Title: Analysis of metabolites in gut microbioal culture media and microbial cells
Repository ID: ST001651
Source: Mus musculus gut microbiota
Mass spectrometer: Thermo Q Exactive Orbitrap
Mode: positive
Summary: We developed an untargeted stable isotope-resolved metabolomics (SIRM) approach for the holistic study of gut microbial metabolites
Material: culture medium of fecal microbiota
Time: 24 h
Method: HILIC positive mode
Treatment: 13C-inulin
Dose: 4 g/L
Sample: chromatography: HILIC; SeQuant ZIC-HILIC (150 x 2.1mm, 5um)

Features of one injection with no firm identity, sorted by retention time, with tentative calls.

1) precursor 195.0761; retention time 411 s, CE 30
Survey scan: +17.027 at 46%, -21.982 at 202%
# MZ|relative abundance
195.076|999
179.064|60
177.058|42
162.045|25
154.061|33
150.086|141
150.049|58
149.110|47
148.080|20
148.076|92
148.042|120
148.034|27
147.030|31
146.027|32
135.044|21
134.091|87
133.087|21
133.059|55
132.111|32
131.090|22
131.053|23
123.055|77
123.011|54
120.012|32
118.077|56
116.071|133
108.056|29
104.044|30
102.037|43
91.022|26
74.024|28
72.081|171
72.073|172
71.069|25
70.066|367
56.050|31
Ion formula probably C9H11N2O3+.

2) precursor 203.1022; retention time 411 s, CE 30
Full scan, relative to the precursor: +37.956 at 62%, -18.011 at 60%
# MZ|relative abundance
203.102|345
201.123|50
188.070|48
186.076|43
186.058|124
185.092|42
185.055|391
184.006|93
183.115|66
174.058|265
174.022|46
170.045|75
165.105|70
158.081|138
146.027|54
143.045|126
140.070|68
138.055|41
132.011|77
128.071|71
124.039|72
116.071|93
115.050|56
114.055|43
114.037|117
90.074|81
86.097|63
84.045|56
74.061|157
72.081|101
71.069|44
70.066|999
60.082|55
Ion formula probably C8H15N2O4+. Likely class: Carboxylic acids and derivatives. Confidence 0.87.
Fragment ions: m/z 60.082 C3H10N+; m/z 70.066 C4H8N+; m/z 72.081 C4H10N+; m/z 74.061 C3H8NO+; m/z 84.045 C4H6NO+; m/z 86.097 C5H12N+; m/z 114.055 C5H8NO2+; m/z 115.050 C4H7N2O2+; m/z 116.071 C5H10NO2+; m/z 124.039 C6H6NO2+; m/z 128.071 C6H10NO2+; m/z 138.055 C7H8NO2+; m/z 140.070 C7H10NO2+; m/z 143.045 C5H7N2O3+; m/z 158.081 C7H12NO3+; m/z 185.092 C8H13N2O3+; m/z 186.076 C8H12NO4+; m/z 203.102 precursor

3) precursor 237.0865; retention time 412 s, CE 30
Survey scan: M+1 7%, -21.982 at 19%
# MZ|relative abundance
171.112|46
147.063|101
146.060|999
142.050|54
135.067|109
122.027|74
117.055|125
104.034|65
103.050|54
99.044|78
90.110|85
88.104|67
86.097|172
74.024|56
C11H13N2O4+; most likely C11H12N2O4 as [M+H]+. No structure assigned. A better scan would help confirm this. Confidence 0.86.
Fragment ions: m/z 74.024 C2H4NO2+; m/z 99.044 C5H7O2+; m/z 103.050 C3H7N2O2+; m/z 104.034 C3H6NO3+; m/z 117.055 C5H9O3+; m/z 142.050 C6H8NO3+; m/z 146.060 C9H8NO+
Possible structures for C11H12N2O4 [M+H]+ (probability): 3-(3-hydroxy-2-oxo-2,3-dihydro-1H-indol-3-yl)-alanine, NC(CC1(O)C(=O)Nc2ccccc21)C(=O)O (0.21); O=C(O)C1CC2(O)c3ccccc3NC2(O)N1 (0.04); something else (0.75)

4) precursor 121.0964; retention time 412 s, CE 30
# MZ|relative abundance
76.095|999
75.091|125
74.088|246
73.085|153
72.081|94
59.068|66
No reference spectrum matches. No formula scored well. Mass differences fit CH2O2 to 75.091. Small ions: 75.091 C3H11N2+, 72.081 C4H10N+.

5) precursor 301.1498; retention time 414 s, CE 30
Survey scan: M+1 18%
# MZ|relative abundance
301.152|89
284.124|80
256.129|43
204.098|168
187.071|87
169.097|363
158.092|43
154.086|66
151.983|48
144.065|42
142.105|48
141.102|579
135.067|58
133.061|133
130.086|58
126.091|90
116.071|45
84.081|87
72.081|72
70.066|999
[M+H]+ of C12H20N4O5; a weak lead is Pro-Ala-Asn, CC(NC(=O)C1CCCN1)C(=O)NC(CC(N)=O)C(=O)O or something close to it. Likely class: Peptidomimetics. Confidence 0.51.
Fragment ions: m/z 70.066 C4H8N+; m/z 72.081 C4H10N+; m/z 84.081 C5H10N+; m/z 116.071 C5H10NO2+; m/z 126.091 C7H12NO+; m/z 130.086 C6H12NO2+; m/z 133.061 C4H9N2O3+; m/z 135.067 C6H7N4+; m/z 141.102 C7H13N2O+; m/z 144.065 C6H10NO3+; m/z 154.086 C8H12NO2+; m/z 158.092 C6H12N3O2+; m/z 169.097 C8H13N2O2+; m/z 187.071 C7H11N2O4+; m/z 204.098 C7H14N3O4+; m/z 256.129 C11H18N3O4+; m/z 284.124 C12H18N3O5+; m/z 301.152 precursor
Possible structures for C12H20N4O5 [M+H]+ (probability): Pro-Ala-Asn, CC(NC(=O)C1CCCN1)C(=O)NC(CC(N)=O)C(=O)O (0.31); something else (0.69)

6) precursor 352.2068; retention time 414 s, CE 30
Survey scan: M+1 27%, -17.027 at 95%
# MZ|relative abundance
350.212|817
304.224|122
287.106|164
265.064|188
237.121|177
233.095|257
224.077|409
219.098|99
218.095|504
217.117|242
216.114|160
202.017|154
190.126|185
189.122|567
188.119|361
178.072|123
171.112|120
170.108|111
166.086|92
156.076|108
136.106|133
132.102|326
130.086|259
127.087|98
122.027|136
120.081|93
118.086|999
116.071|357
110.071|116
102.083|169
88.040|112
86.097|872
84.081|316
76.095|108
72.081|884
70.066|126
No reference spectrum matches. Ranked ion formulas (unconfirmed): C14H30N3O7+ (61% of fragment height). Small ions: 156.076 C6H10N3O2+, 132.102 C6H14NO2+, 130.086 C6H12NO2+, 127.087 C6H11N2O+, 120.081 C8H10N+, 118.086 C5H12NO2+, 116.071 C5H10NO2+, 110.071 C5H8N3+, 88.040 C3H6NO2+, 86.097 C5H12N+, 84.081 C5H10N+, 72.081 C4H10N+. Often a marker: 86.097 (leucine or isoleucine immonium), 84.081 (lysine or pipecolate immonium); isomers are possible.

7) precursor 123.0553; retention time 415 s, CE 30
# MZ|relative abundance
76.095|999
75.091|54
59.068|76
Ion formula probably C6H7N2O+. A better scan would help confirm this. Some main peaks are unassigned, so the spectrum may be mixed. The spectrum may be mixed.

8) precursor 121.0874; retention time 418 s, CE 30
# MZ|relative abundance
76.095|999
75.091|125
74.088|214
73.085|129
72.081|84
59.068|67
Ion formula probably C5H14NS+. What was isolated is the M+1 isotope of that ion. The spectrum may be mixed.

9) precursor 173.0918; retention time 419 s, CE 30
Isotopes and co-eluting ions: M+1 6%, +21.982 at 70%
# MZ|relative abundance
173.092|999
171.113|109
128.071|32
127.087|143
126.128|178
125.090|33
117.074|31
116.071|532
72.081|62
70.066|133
C7H13N2O3+; most likely C7H12N2O3 as [M+H]+. No structure assigned. Likely class: Carboxylic acids and derivatives. Confidence 0.81.
Fragment ions: m/z 70.066 C4H8N+; m/z 72.081 C4H10N+; m/z 116.071 C5H10NO2+; m/z 127.087 C6H11N2O+; m/z 128.071 C6H10NO2+; m/z 173.092 precursor
Possible structures for C7H12N2O3 [M+H]+ (probability): Glycyl-L-proline, NCC(=O)N1CCCC1C(=O)O (0.18); something else (0.82)

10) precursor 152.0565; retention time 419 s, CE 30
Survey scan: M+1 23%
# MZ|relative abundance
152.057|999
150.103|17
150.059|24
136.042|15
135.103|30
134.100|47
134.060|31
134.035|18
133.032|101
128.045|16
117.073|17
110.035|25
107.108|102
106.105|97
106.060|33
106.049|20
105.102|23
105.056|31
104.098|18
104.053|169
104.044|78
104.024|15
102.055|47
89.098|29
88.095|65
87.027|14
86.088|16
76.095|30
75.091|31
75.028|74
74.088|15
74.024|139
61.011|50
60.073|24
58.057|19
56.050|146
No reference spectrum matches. No formula scored well. Mass differences fit CH4S to 104.053. Small ions: 110.035 C4H4N3O+, 102.055 C4H8NO2+, 75.091 C3H11N2+, 74.024 C2H4NO2+.

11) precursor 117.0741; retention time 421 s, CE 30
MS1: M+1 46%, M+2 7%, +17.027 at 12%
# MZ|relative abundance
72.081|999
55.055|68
Ion formula probably C5H10NO2+. What was isolated is the M+1 isotope of that ion. Confidence 0.81.

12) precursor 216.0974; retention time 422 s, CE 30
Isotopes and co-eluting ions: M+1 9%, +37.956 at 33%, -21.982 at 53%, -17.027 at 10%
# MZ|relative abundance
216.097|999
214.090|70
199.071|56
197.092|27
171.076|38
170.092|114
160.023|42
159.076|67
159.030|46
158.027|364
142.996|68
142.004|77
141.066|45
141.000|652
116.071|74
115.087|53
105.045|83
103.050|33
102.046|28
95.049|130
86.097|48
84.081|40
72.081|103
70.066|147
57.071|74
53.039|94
Ion formula probably C8H14N3O4+. This spectrum alone may not be enough to confirm it.

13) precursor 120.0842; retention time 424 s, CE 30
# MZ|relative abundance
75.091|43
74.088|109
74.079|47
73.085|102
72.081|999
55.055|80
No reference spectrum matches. No formula scored well. Mass differences fit CH4S to 72.081. Small ions: 72.081 C4H10N+. The spectrum may be mixed.

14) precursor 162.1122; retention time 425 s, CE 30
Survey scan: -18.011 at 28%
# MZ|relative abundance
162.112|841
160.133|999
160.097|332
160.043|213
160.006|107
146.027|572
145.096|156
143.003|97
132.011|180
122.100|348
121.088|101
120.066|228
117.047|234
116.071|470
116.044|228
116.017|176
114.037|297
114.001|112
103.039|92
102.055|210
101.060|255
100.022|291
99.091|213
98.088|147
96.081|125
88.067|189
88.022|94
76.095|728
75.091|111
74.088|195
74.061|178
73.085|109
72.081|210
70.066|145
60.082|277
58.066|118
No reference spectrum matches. No formula scored well. Mass differences fit C3H6 to 120.066, C2H6O to 116.071. Small ions: 160.097 C7H14NO3+, 120.066 C4H10NO3+, 116.071 C5H10NO2+, 103.039 C4H7O3+, 102.055 C4H8NO2+, 101.060 C5H9O2+, 99.091 C5H11N2+, 96.081 C6H10N+, 74.061 C3H8NO+, 72.081 C4H10N+, 70.066 C4H8N+.

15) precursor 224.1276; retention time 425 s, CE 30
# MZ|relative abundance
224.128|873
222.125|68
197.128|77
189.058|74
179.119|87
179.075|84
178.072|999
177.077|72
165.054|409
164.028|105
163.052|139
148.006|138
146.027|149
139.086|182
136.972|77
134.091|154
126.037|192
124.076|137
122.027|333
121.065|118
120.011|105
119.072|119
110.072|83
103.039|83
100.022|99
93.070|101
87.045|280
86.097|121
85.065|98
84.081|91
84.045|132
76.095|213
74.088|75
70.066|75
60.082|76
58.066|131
Ion formula probably C12H18NO3+. This spectrum alone may not be enough to confirm it. The spectrum may be mixed.

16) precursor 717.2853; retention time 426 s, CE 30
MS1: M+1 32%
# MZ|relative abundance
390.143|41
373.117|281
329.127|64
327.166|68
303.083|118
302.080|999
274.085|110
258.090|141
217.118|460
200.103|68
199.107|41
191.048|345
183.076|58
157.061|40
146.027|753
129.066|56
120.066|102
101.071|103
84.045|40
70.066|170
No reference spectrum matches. Ranked ion formulas (unconfirmed): C27H49N4O16S+ (100% of fragment height). Small ions: 129.066 C5H9N2O2+, 120.066 C4H10NO3+, 101.071 C4H9N2O+, 70.066 C4H8N+. Often a marker: 70.066 (proline immonium); isomers are possible.
